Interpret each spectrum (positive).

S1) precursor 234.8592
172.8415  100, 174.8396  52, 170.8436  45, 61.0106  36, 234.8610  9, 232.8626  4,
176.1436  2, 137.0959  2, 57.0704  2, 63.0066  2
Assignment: Reads as inorganic or metal-containing ion. Retention 745 s.

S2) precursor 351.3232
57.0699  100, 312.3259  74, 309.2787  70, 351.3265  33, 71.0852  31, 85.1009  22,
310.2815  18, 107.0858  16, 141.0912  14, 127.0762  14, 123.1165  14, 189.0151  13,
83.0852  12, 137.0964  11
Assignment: Precursor loses C3H6 to 309.2787. By mass alone: 141.0912 C8H13O2+, 137.0964 C9H13O+, 123.1165 C9H15+, 107.0858 C8H11+, 85.1009 C6H13+, 83.0852 C6H11+, 71.0852 C5H11+, 57.0699 C4H9+. Retention 636 s.

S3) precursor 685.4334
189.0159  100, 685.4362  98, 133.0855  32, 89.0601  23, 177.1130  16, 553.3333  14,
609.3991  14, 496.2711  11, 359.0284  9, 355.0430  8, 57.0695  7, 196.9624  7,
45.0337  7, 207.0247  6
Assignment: Ion formula probably C42H63NaO4P+. This ion alone may not settle the call. Retention 716 s.

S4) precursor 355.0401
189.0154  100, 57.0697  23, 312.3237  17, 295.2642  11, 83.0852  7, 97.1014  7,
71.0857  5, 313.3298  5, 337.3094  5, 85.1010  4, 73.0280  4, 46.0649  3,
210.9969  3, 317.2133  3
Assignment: Ion formula probably C16H12NaO8+. Retention 690 s.
Peaks: 189.0154 = C8H6NaO4+; 73.0280 = C3H5O2+

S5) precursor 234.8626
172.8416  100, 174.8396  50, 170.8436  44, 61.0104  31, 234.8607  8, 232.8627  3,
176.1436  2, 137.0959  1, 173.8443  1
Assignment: Reads as inorganic or metal-containing ion. Retention 778 s.

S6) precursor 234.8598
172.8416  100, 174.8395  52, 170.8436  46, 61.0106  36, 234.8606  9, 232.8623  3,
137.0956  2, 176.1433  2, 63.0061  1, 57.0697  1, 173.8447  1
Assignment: Reads as inorganic or metal-containing ion. Retention 779 s.

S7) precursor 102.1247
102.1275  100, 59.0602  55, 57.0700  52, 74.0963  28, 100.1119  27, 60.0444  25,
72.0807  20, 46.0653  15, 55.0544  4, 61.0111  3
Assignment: C6H16N+; most likely C6H15N as [M+H]+. No structure assigned. Class: Organonitrogen compounds. Retention 841 s.
Chance of each structure for C6H15N [M+H]+: 0.16 Triethylamine, CCN(CC)CC; 0.16 N,N-dimethylbutylamine, CCCCN(C)C; 0.68 something else
Peaks: 102.1275 = precursor; 74.0963 = C4H12N+ loss of C2H4; 72.0807 = C4H10N+ loss of C2H6; 57.0700 = C4H9+ loss of C2H7N; 55.0544 = C4H7+ loss of C2H9N; 46.0653 = C2H8N+ loss of C4H8

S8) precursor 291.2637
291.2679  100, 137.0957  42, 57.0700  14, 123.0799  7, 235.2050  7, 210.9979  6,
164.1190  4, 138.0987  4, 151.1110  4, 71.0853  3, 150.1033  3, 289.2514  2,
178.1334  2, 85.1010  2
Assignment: Ion formula probably C20H35O+. Retention 767 s.
Peaks: 291.2679 = precursor; 235.2050 = C16H27O+ loss of C4H8; 164.1190 = C11H16O+•; 151.1110 = C10H15O+; 137.0957 = C9H13O+; 123.0799 = C8H11O+; 85.1010 = C6H13+; 71.0853 = C5H11+; 57.0700 = C4H9+

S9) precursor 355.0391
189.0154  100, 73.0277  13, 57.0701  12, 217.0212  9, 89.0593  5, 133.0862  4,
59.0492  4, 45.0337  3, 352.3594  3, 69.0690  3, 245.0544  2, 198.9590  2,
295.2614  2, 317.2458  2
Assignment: By mass alone: 89.0593 C4H9O2+, 73.0277 C3H5O2+, 57.0701 C4H9+. Ranked ion formulas (unconfirmed): C14H15N2O5S2+ (81% of fragment height). Retention 804 s.

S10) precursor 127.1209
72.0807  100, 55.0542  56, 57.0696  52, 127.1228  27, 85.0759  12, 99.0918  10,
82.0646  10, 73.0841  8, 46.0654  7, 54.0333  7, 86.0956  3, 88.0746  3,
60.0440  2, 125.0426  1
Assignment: Precursor loses C3H6 to 85.0759. By mass alone: 85.0759 C4H9N2+, 82.0646 C5H8N+, 57.0696 C4H9+, 54.0333 C3H4N+, 46.0654 C2H8N+. Retention 656 s.

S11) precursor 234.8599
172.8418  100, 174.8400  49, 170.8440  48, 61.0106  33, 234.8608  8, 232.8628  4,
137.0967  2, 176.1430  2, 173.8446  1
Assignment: Reads as inorganic or metal-containing ion. Retention 836 s.

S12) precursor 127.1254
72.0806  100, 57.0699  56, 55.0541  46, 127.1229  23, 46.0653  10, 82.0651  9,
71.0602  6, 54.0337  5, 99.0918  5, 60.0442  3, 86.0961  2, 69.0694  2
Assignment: No confident match or formula. Retention 800 s.

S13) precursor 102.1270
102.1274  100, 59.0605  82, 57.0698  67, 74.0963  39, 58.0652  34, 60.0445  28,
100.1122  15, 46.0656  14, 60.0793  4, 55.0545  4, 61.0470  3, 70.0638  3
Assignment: C6H16N+; most likely C6H15N as [M+H]+. No structure assigned. Class: Organonitrogen compounds. Retention 785 s.
Peaks: 102.1274 = precursor; 74.0963 = C4H12N+ loss of C2H4; 58.0652 = C3H8N+ loss of C3H8; 57.0698 = C4H9+ loss of C2H7N; 55.0545 = C4H7+ loss of C2H9N; 46.0656 = C2H8N+ loss of C4H8

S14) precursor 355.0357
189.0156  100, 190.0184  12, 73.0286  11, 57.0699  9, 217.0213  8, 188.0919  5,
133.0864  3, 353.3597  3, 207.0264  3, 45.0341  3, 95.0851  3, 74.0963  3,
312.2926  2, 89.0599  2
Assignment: By mass alone: 73.0286 C3H5O2+, 57.0699 C4H9+. Retention 842 s.

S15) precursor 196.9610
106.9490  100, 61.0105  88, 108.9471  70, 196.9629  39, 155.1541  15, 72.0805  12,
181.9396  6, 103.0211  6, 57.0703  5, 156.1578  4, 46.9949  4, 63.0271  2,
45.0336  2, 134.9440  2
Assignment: Ion formula probably C5H10BrOS+. Retention 706 s.
Chance of each structure for C5H10BrOS [M]+: 0.05 C[S+](C)CC(=O)CBr (in silico); 0.04 CC(Br)C(=O)[S+](C)C (in silico); 0.03 CC(=O)C(Br)[S+](C)C (in silico); 0.88 something else
Peaks: 196.9629 = precursor; 106.9490 = C2H4Br+ loss of C3H6OS; 103.0211 = C4H7OS+ loss of CH3Br; 61.0105 = C2H5S+; 57.0703 = C4H9+

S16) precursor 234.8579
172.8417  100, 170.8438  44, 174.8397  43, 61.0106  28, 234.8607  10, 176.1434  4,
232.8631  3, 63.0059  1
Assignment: Reads as inorganic or metal-containing ion. Retention 697 s.

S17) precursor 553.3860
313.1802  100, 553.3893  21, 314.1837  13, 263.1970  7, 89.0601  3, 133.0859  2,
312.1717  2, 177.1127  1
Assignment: C30H58NaO5S+; most likely C30H58O5S as [M+Na]+. No structure assigned. Retention 678 s.
Chance of each structure for C30H58O5S [M+Na]+: 0.37 Didodecyl 3,3'-sulphinylbispropionate, CCCCCCCCCCCCOC(=O)CC[S+]([O-])CCC(=O)OCCCCCCCCCCCC; 0.63 something else
Peaks: 553.3893 = precursor; 313.1802 = C15H30NaO3S+; 263.1970 = C15H28NaO2+

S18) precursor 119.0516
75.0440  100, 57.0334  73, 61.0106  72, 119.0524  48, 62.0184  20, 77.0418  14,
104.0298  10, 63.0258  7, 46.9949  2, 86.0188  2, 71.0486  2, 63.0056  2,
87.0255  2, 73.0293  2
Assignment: Composition C5H11OS+; not identified further. Class: Organooxygen compounds. Retention 830 s.
Peaks: 119.0524 = precursor; 77.0418 = C3H9S+ loss of C2H2O; 63.0258 = C2H7S+ loss of C3H4O; 61.0106 = C2H5S+ loss of C3H6O; 57.0334 = C3H5O+ loss of C2H6S

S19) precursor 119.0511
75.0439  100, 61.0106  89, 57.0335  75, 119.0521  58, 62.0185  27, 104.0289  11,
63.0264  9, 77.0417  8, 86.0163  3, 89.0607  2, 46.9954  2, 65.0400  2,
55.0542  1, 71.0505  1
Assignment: Composition C5H11OS+; not identified further. Class: Organooxygen compounds. Retention 809 s.
Peaks: 119.0521 = precursor; 77.0417 = C3H9S+ loss of C2H2O; 63.0264 = C2H7S+ loss of C3H4O; 61.0106 = C2H5S+ loss of C3H6O; 57.0335 = C3H5O+ loss of C2H6S

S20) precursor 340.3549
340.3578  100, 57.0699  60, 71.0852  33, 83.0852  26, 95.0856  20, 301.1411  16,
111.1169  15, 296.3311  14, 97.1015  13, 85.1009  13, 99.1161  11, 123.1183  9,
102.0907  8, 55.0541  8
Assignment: Ranked ion formulas (unconfirmed): C22H46NO+ (76% of fragment height). Top candidate: [M+H]+ of C22H45NO. Under C22H46NO+: fragment formulas: 296.3311 C20H42N+, 111.1169 C8H15+, 102.0907 C5H12NO+, 99.1161 C7H15+, 97.1015 C7H13+, 95.0856 C7H11+, 85.1009 C6H13+, 83.0852 C6H11+, 71.0852 C5H11+, 57.0699 C4H9+, 55.0541 C4H7+. Retention 660 s.

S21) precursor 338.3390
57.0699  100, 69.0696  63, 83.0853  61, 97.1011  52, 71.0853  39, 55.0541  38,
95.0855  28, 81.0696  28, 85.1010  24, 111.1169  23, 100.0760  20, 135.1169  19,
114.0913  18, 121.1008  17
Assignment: C22H44NO+; most likely C22H43NO as [M+H]+. No structure assigned. Class: Fatty Acyls. Retention 635 s.
Peaks: 135.1169 = C10H15+; 121.1008 = C9H13+; 114.0913 = C6H12NO+; 111.1169 = C8H15+; 100.0760 = C5H10NO+; 97.1011 = C7H13+; 95.0855 = C7H11+; 85.1010 = C6H13+; 83.0853 = C6H11+; 81.0696 = C6H9+; 71.0853 = C5H11+; 69.0696 = C5H9+; 57.0699 = C4H9+; 55.0541 = C4H7+

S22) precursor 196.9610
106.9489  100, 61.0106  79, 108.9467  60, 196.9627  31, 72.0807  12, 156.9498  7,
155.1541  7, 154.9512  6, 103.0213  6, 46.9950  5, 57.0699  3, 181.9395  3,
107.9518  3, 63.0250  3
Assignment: Ion formula probably C5H10BrOS+. Retention 727 s.
Chance of each structure for C5H10BrOS [M]+: 0.05 C[S+](C)CC(=O)CBr (in silico); 0.04 CC(Br)C(=O)[S+](C)C (in silico); 0.03 CC(=O)C(Br)[S+](C)C (in silico); 0.88 something else
Peaks: 196.9627 = precursor; 106.9489 = C2H4Br+ loss of C3H6OS; 103.0213 = C4H7OS+ loss of CH3Br; 61.0106 = C2H5S+; 46.9950 = CH3S+

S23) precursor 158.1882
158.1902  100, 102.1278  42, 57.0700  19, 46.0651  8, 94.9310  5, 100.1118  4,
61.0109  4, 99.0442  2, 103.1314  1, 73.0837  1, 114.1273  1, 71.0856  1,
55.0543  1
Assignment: C10H24N+; most likely C10H23N as [M+H]+. No structure assigned. Class: Organonitrogen compounds. Retention 750 s.
Chance of each structure for C10H23N [M+H]+: 0.08 N-butyl-N-ethylbutan-1-amine, CCCCN(CC)CCCC; 0.06 N,N-dipropylbutan-1-amine, CCCCN(CCC)CCC; 0.86 something else
Peaks: 158.1902 = precursor; 102.1278 = C6H16N+ loss of C4H8; 100.1118 = C6H14N+ loss of C4H10; 57.0700 = C4H9+; 46.0651 = C2H8N+

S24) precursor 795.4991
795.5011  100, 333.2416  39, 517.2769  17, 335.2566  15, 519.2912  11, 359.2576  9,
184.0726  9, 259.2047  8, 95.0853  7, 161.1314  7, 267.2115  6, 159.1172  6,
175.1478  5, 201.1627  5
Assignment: By mass alone: 161.1314 C12H17+, 159.1172 C12H15+, 95.0853 C7H11+. Retention 652 s.

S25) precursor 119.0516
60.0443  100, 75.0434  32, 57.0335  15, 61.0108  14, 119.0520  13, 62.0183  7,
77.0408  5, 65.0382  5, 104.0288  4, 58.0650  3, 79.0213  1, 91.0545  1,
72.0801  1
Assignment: Ion formula probably C5H11OS+. Some main peaks are unassigned, so the spectrum may be mixed. Retention 701 s.

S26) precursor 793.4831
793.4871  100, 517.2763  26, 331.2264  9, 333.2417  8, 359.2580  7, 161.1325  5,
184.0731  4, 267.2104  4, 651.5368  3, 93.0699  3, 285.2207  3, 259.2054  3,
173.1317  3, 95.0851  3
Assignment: By mass alone: 173.1317 C13H17+, 161.1325 C12H17+, 95.0851 C7H11+, 93.0699 C7H9+. Retention 642 s.

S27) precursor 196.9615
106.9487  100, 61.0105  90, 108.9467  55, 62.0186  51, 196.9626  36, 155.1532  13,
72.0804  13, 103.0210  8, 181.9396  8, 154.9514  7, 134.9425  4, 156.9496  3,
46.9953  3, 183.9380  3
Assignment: Ion formula probably C5H10BrOS+. Retention 668 s.
Chance of each structure for C5H10BrOS [M]+: 0.05 C[S+](C)CC(=O)CBr (in silico); 0.04 CC(Br)C(=O)[S+](C)C (in silico); 0.03 CC(=O)C(Br)[S+](C)C (in silico); 0.88 something else
Peaks: 196.9626 = precursor; 154.9514 = C3H8BrS+ loss of C2H2O; 106.9487 = C2H4Br+ loss of C3H6OS; 103.0210 = C4H7OS+ loss of CH3Br; 61.0105 = C2H5S+

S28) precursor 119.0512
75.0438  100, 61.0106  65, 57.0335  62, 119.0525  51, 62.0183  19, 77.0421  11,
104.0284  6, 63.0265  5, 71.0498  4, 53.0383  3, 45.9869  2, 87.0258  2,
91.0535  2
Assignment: Composition C5H11OS+; not identified further. Class: Organooxygen compounds. Retention 728 s.
Peaks: 119.0525 = precursor; 77.0421 = C3H9S+ loss of C2H2O; 63.0265 = C2H7S+ loss of C3H4O; 61.0106 = C2H5S+ loss of C3H6O; 57.0335 = C3H5O+ loss of C2H6S

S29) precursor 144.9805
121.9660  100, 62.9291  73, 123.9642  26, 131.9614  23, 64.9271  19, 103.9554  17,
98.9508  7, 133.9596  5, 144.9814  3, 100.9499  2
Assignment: Reads as inorganic or metal-containing ion. Retention 720 s.

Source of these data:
Organism or sample type: Taonia atomaria
Instrument: LCMS-qTOF
Preparation in this study: Algal surface extracted for 5 seconds with methanol; analysed by LC-qTOF mass spectrometry.
Extract: methanol, 5 s surface rinse
Material: algal surface extract
Project: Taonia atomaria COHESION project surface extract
